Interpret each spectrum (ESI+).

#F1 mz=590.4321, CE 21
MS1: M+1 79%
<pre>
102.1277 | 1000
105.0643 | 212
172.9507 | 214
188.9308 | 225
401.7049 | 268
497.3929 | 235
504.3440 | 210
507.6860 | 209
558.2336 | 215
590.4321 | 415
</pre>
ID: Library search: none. Formula: undetermined. tR 10.3 min.

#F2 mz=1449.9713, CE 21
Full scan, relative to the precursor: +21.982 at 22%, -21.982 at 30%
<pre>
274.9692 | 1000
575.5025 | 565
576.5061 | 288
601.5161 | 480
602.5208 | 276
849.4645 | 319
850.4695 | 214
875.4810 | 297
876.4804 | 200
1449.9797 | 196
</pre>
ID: Ion formula C79H144NaO17P2+; adduct and structure open. This ion alone may not settle the call. Some main peaks are unassigned, so the spectrum may be mixed. tR 10.3 min.

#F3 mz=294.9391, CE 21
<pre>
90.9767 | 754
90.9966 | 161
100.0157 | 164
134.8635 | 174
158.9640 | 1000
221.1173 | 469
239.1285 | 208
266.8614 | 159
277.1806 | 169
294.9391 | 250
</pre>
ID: Likely salt cluster ion: C4O4F6Na3+. A better scan would help confirm this. tR 10.3 min.

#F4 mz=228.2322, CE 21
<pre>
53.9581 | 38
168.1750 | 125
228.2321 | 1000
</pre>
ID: Best ion formula, uncertain: C14H30NO+. A better scan would help confirm this. tR 10.3 min.
Peak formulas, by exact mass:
  228.2321 = C14H30NO+ precursor
  168.1750 = C11H22N+ loss of C3H8O

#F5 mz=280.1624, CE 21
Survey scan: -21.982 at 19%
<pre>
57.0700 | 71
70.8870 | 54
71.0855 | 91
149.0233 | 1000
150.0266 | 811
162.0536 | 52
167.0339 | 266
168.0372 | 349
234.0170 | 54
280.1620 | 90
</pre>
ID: Tentatively MEHP, CCCCC(CC)COC(=O)c1ccccc1C(=O)O (C16H22O4, [M+H]+). Likely class: Benzene and substituted derivatives. What was isolated is the M+1 isotope of that ion. tR 10.3 min.

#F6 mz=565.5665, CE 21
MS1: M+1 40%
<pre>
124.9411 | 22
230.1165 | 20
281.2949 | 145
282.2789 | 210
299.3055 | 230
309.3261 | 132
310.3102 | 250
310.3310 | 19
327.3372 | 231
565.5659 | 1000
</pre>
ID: Likely N-[2-(hexadecanoylamino)ethyl]octadecanamide, CCCCCCCCCCCCCCCCCC(=O)NCCNC(=O)CCCCCCCCCCCCCCC or a close isomer (C36H72N2O2, [M+H]+). tR 10.4 min.
Possible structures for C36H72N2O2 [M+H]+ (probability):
  N-[2-(hexadecanoylamino)ethyl]octadecanamide, CCCCCCCCCCCCCCCCCC(=O)NCCNC(=O)CCCCCCCCCCCCCCC 0.72
  other 0.28
Peak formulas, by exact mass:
  565.5659 = C36H73N2O2+ precursor
  327.3372 = C20H43N2O+
  310.3102 = C20H40NO+
  309.3261 = C20H41N2+
  299.3055 = C18H39N2O+
  282.2789 = C18H36NO+
  281.2949 = C18H37N2+

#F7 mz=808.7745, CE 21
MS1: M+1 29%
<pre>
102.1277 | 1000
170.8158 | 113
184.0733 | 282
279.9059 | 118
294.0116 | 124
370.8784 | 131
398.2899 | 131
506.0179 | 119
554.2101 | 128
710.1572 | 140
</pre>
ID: Best ion formula, uncertain: C51H102NO5+. A better scan would help confirm this. tR 10.4 min.
Peak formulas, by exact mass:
  184.0733 = C9H12O4+•

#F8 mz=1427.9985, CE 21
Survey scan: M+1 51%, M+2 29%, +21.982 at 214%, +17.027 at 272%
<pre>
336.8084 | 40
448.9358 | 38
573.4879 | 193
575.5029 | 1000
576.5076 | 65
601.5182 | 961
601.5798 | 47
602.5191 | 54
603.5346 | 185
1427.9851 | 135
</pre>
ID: Ion formula C79H145O17P2+; adduct and structure open. Some main peaks are unassigned, so the spectrum may be mixed. tR 10.4 min.

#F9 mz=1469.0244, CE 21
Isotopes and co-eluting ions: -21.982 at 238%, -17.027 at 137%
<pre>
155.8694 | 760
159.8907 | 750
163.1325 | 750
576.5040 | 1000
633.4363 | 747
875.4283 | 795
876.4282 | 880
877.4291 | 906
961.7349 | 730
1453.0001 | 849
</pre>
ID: Best ion formula, uncertain: C81H148NO17P2+. This ion alone may not settle the call. Some main peaks are unassigned, so the spectrum may be mixed. tR 10.4 min.

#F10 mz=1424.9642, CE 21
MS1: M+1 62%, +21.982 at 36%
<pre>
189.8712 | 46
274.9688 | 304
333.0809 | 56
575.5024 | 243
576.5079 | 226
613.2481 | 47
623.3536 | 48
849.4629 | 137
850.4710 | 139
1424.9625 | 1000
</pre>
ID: Best ion formula, uncertain: C77H142NaO17P2+. What was isolated is the M+1 isotope of that ion. tR 10.4 min.

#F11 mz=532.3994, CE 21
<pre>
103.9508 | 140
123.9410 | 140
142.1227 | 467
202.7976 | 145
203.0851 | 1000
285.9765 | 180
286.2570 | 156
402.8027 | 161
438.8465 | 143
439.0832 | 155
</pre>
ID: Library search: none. Candidate ion formulas, none certain: C32H54NO5+ (30% of fragment height). The spectrum may be mixed. tR 10.4 min.

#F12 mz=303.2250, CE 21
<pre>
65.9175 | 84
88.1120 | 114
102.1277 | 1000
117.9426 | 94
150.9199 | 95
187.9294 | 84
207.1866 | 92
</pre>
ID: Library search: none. Formula: undetermined. tR 10.4 min.

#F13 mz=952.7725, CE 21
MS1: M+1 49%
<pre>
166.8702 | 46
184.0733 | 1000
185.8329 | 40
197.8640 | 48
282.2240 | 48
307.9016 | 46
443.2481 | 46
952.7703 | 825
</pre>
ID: Best ion formula, uncertain: C56H107NO8P+. tR 10.4 min.
Peak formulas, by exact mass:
  952.7703 = C56H107NO8P+ precursor
  184.0733 = C5H15NO4P+

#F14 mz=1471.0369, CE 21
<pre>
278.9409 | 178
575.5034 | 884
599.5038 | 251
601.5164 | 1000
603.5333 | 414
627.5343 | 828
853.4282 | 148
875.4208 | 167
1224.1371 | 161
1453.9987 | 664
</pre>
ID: Best ion formula, uncertain: C81H150NO17P2+. Some main peaks are unassigned, so the spectrum may be mixed. tR 10.4 min.

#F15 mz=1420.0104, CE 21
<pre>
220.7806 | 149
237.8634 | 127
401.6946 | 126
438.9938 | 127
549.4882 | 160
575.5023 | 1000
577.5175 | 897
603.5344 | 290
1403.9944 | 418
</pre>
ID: Best ion formula, uncertain: C77H146NO17P2+. What was isolated is the M+1 isotope of that ion. tR 10.5 min.

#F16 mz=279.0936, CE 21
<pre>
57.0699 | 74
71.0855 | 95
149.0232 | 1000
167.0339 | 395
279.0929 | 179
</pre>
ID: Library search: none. Formula: undetermined. The spectrum may be mixed. tR 10.5 min.

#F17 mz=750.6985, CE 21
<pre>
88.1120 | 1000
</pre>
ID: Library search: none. Candidate ion formulas, none certain: C47H92NO5+ (75% of fragment height). The spectrum may be mixed. tR 10.5 min.

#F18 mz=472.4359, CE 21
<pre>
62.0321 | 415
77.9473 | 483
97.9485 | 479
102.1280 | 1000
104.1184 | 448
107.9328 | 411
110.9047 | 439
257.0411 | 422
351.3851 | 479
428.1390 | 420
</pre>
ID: Best ion formula, uncertain: C28H58NO4+. Some main peaks are unassigned, so the spectrum may be mixed. tR 10.5 min.

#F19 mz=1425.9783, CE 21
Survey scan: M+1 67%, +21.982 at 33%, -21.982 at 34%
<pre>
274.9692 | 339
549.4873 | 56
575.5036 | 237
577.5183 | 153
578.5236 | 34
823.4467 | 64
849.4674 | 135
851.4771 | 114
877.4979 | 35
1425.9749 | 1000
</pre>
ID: Tentatively the lipid CL 68:3 (C77H144O17P2, [M+Na]+). tR 10.5 min.

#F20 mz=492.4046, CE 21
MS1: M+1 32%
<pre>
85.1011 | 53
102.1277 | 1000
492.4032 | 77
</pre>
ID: Tentatively CCCCCCNC(=O)CCC(C)C1CCC2C3C(O)CC4CC(O)CCC4(C)C3CC(O)C12C (C30H53NO4, [M+H]+). tR 10.5 min.
Possible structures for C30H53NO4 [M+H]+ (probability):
  CCCCCCNC(=O)CCC(C)C1CCC2C3C(O)CC4CC(O)CCC4(C)C3CC(O)C12C 0.51
  CCCCCCNC(=O)CCC(C)C1CCC2C3C(O)C(O)C4CC(O)CCC4(C)C3CCC12C (in silico) 0.04
  other 0.45
Peak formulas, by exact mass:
  492.4032 = C30H54NO4+ precursor
  102.1277 = C6H16N+
  85.1011 = C6H13+

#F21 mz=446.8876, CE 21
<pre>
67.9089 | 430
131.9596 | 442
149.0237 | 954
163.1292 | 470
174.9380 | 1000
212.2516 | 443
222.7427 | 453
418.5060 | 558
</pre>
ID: Likely inorganic or metal-containing ion. tR 10.5 min.

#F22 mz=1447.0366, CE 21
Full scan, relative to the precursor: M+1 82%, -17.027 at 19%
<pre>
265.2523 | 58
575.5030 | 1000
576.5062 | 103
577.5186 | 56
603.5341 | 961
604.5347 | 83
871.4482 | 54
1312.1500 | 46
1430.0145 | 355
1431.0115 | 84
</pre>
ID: Ion formula C79H150NO17P2+; adduct and structure open. Some main peaks are unassigned, so the spectrum may be mixed. tR 10.5 min.

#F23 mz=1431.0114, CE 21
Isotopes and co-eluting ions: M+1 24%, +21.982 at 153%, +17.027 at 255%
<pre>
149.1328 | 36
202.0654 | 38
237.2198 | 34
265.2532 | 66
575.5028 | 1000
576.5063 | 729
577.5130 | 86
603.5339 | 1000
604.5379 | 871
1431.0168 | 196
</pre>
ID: Ion formula C79H147O17P2+; adduct and structure open. What was isolated is the M+1 isotope of that ion. tR 10.5 min.

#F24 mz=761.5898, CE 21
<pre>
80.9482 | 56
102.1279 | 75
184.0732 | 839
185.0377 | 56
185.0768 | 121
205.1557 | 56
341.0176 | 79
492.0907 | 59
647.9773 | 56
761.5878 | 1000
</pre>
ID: Probably PC 34:1, C42H82NO8P, as [M+H]+. What was isolated is the M+1 isotope of that ion. The spectrum may be mixed. tR 10.6 min.

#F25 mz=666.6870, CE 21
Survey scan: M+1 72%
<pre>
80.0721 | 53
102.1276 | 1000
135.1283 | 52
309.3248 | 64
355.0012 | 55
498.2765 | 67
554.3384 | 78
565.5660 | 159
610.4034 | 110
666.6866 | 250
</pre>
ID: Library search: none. Candidate ion formulas, none certain: C42H88N3O2+ (36% of fragment height). tR 10.6 min.

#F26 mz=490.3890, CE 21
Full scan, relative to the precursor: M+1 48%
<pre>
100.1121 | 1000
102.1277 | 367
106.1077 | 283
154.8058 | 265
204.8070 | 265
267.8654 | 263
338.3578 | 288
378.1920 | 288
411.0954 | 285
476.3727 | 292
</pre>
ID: Ion formula C30H52NO4+; adduct and structure open. Some main peaks are unassigned, so the spectrum may be mixed. tR 10.6 min.

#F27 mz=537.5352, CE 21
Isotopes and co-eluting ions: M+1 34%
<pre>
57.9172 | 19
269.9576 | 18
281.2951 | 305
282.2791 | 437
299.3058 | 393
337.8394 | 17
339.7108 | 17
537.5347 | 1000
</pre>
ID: Likely N-[2-(hexadecanoylamino)ethyl]hexadecanamide, CCCCCCCCCCCCCCCC(=O)NCCNC(=O)CCCCCCCCCCCCCCC or a close isomer (C34H68N2O2, [M+H]+). tR 10.6 min.
Possible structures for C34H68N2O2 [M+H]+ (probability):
  N-[2-(hexadecanoylamino)ethyl]hexadecanamide, CCCCCCCCCCCCCCCC(=O)NCCNC(=O)CCCCCCCCCCCCCCC 0.72
  2-hexyl-N-[2-(2-hexyldecanoylamino)ethyl]decanamide, CCCCCCCCC(CCCCCC)C(=O)NCCNC(=O)C(CCCCCC)CCCCCCCC 0.04
  other 0.24
Peak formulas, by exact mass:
  537.5347 = C34H69N2O2+ precursor
  299.3058 = C18H39N2O+
  282.2791 = C18H36NO+
  281.2951 = C18H37N2+

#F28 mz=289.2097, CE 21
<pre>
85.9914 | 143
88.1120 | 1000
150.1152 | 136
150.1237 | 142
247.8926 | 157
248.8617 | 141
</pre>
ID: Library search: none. Formula: undetermined. tR 10.6 min.

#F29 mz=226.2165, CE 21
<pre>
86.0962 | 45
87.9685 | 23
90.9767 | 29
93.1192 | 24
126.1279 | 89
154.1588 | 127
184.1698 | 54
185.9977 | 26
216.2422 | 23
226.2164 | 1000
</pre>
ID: Best ion formula, uncertain: C14H28NO+. The spectrum may be mixed. tR 10.6 min.
Peak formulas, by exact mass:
  226.2164 = C14H28NO+ precursor
  184.1698 = C11H22NO+ loss of C3H6
  154.1588 = C10H20N+ loss of C4H8O
  126.1279 = C8H16N+
  86.0962 = C5H12N+

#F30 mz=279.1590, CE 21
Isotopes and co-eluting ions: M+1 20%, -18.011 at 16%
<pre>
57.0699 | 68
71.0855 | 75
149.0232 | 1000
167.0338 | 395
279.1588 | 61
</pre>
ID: Tentatively MEHP, CCCCC(CC)COC(=O)c1ccccc1C(=O)O (C16H22O4, [M+H]+). tR 10.6 min.
Possible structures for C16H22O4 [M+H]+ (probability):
  MEHP, CCCCC(CC)COC(=O)c1ccccc1C(=O)O 0.67
  Octyl hydrogen phthalate, CCCCCCCCOC(=O)c1ccccc1C(=O)O 0.04
  other 0.29
Peak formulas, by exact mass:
  279.1588 = C16H23O4+ precursor
  167.0338 = C8H7O4+
  149.0232 = C8H5O3+
  71.0855 = C5H11+
  57.0699 = C4H9+

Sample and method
Organism or sample type: Homo sapiens; human cytomegalovirus
MS platform: Thermo Orbitrap Exploris 240
Preparation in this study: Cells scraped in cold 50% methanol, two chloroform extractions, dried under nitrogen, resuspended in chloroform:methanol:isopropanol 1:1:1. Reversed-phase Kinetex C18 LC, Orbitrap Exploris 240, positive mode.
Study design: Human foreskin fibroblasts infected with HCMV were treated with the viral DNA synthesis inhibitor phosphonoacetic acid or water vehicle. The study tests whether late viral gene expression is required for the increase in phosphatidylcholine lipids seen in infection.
Run details: time: 72 hours post infection; treatment: HCMV infection with phosphonoacetic acid; strain: primary human foreskin fibroblasts (HFF); material: cultured primary fibroblast cells; dose: 100 ug/mL; method: positive mode, reversed phase C18
Title: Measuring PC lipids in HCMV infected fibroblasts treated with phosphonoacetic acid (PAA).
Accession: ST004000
